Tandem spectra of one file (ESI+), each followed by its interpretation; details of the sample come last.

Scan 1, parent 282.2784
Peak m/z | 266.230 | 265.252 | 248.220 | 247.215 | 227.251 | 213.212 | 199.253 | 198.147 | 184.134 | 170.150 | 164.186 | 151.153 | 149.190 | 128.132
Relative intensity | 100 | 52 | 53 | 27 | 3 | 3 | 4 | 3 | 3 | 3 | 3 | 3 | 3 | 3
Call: Best ion formula, uncertain: C18H36NO+. Much of the strong signal is not assigned to this ion. Observed at 614 s.

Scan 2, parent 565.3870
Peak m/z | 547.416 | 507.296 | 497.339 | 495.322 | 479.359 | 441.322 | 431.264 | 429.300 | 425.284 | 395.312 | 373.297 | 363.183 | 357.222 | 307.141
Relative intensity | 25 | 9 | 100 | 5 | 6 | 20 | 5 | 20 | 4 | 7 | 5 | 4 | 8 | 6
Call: Best ion formula, uncertain: C36H53O5+. Likely class: Prenol lipids. A better scan would help confirm this. Observed at 618 s.
Assigned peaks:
429.300: C27H41O4+
497.339: C35H45O2+ (CH8O3 lost)

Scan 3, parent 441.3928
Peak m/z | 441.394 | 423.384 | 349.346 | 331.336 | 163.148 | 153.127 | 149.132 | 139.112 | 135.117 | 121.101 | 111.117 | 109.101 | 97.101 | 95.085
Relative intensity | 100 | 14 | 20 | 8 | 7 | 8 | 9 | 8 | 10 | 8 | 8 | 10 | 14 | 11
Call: Tentatively the lipid MG 24:1 (C27H52O4, [M+H]+). Observed at 627 s.
Assigned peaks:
95.085: C7H11+
97.101: C7H13+
109.101: C8H13+
111.117: C8H15+
121.101: C9H13+
135.117: C10H15+
139.112: C9H15O+
149.132: C11H17+
153.127: C10H17O+
163.148: C12H19+
331.336: C24H43+
349.346: C24H45O+ (C3H8O3 lost)
423.384: C27H51O3+ (H2O lost)
441.394: C27H53O4+ (precursor)

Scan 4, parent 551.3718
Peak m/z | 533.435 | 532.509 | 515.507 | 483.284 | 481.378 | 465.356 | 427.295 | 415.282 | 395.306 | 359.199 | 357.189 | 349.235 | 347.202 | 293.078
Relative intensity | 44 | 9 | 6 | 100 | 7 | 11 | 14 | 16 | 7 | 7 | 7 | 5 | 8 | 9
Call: Best ion formula, uncertain: C35H51O5+. A better scan would help confirm this. Much of the strong signal is not assigned to this ion. Observed at 626 s.

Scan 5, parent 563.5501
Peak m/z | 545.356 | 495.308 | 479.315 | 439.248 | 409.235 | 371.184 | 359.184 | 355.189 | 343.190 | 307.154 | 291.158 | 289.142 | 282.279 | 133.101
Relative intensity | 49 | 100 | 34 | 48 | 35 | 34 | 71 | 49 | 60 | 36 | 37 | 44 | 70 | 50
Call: Best ion formula, uncertain: C36H71N2O2+. A better scan would help confirm this. Much of the strong signal is not assigned to this ion. Observed at 615 s.

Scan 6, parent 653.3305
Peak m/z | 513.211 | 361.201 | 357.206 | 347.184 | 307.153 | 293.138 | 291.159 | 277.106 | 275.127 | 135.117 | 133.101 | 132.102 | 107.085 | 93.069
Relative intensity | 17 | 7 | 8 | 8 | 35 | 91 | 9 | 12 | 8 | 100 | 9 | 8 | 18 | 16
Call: Formula candidates: C37H49O10+ (96% of fragment height); C25H53N2O17+ (96% of fragment height). The first would be C37H48O10 as [M+H]+. Assuming C37H49O10+: fragments: 513.211 C28H33O9+, 361.201 C21H29O5+, 357.206 C22H29O4+, 347.184 C20H27O5+, 307.153 C17H23O5+, 293.138 C16H21O5+, 291.159 C17H23O4+, 277.106 C15H17O5+, 275.127 C16H19O4+, 135.117 C10H15+, 133.101 C10H13+, 107.085 C8H11+, 93.069 C7H9+. Observed at 619 s.

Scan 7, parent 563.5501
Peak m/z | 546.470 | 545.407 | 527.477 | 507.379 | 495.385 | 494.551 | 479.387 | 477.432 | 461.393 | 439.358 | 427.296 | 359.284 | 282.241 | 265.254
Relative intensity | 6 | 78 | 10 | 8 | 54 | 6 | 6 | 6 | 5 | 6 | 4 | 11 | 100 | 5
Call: Best ion formula, uncertain: C36H71N2O2+. A better scan would help confirm this. Much of the strong signal is not assigned to this ion. Observed at 615 s.

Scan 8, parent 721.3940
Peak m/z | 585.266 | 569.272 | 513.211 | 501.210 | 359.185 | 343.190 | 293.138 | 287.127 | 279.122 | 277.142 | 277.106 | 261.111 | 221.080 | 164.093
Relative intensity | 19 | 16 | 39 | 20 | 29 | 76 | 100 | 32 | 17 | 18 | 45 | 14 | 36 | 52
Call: Fragments with one fitting formula: 164.093 C7H10N5+. Observed at 622 s.

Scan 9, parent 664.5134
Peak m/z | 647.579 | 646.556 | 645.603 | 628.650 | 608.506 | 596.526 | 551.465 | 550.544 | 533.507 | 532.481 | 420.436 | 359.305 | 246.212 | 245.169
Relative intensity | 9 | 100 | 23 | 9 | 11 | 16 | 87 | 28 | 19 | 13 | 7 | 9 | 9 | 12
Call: Best ion formula, uncertain: C39H70NO7+. A better scan would help confirm this. Observed at 626 s.

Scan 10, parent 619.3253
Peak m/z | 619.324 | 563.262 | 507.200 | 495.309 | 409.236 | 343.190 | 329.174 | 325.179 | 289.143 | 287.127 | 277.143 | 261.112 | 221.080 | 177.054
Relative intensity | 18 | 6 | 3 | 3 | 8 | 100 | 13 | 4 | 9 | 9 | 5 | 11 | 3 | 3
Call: Formula candidates: C37H47O8+ (100% of fragment height). The first would be C37H46O8 as [M+H]+. Assuming C37H47O8+: peaks explained: 563.262 C33H39O8+, 409.236 C26H33O4+, 343.190 C21H27O4+, 329.174 C20H25O4+, 325.179 C21H25O3+, 289.143 C17H21O4+, 287.127 C17H19O4+, 277.143 C16H21O4+, 261.112 C15H17O4+. Observed at 617 s.

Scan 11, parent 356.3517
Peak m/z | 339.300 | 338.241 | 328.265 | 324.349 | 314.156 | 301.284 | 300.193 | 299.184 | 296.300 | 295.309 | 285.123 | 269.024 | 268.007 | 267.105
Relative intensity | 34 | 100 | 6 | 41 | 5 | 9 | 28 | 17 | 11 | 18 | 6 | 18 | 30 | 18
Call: Best ion formula, uncertain: C22H46NO2+. Observed at 625 s.

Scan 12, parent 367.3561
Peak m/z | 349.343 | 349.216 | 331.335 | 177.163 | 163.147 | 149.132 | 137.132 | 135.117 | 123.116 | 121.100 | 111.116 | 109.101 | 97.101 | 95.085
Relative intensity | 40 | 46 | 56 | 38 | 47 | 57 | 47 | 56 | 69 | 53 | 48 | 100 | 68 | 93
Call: Tentatively the lipid FA 24:1 (C24H46O2, [M+H]+). Observed at 616 s.
Assigned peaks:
95.085: C7H11+
97.101: C7H13+
109.101: C8H13+
111.116: C8H15+
121.100: C9H13+
123.116: C9H15+
135.117: C10H15+
137.132: C10H17+
149.132: C11H17+
163.147: C12H19+
177.163: C13H21+
331.335: C24H43+ (2 H2O lost)

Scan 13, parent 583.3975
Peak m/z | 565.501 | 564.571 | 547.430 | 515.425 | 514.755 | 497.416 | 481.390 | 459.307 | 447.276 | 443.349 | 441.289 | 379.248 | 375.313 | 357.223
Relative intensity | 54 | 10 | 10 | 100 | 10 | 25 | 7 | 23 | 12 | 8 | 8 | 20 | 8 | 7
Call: Ion formula C36H55O6+; adduct and structure open. A better scan would help confirm this. Much of the strong signal is not assigned to this ion. Observed at 620 s.

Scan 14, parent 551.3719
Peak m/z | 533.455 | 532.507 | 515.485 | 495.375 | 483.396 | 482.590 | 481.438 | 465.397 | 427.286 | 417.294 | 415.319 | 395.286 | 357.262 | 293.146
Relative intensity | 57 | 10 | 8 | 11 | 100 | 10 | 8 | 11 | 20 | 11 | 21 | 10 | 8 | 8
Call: Best ion formula, uncertain: C35H51O5+. A better scan would help confirm this. Much of the strong signal is not assigned to this ion. Observed at 617 s.

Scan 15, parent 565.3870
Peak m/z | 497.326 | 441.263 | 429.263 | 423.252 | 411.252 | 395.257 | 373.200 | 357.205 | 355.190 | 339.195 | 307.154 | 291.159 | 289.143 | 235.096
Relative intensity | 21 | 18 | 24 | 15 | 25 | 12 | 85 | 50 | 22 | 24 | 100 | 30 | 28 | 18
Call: Best ion formula, uncertain: C36H53O5+. Likely class: Prenol lipids. Observed at 618 s.
Assigned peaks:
235.096: C13H15O4+
289.143: C17H21O4+
291.159: C17H23O4+
307.154: C17H23O5+
339.195: C22H27O3+
355.190: C22H27O4+
357.205: C22H29O4+
373.200: C22H29O5+
395.257: C26H35O3+
411.252: C26H35O4+
423.252: C27H35O4+
429.263: C26H37O5+
441.263: C27H37O5+
497.326: C31H45O5+ (C5H8 lost)

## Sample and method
Source given for the study: soil microbial community
Acquired on: LTQ Orbitrap Velos Pro
Treatment: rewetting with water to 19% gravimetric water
Material: arid grassland soil
Time: 20 min after wet-up
Method: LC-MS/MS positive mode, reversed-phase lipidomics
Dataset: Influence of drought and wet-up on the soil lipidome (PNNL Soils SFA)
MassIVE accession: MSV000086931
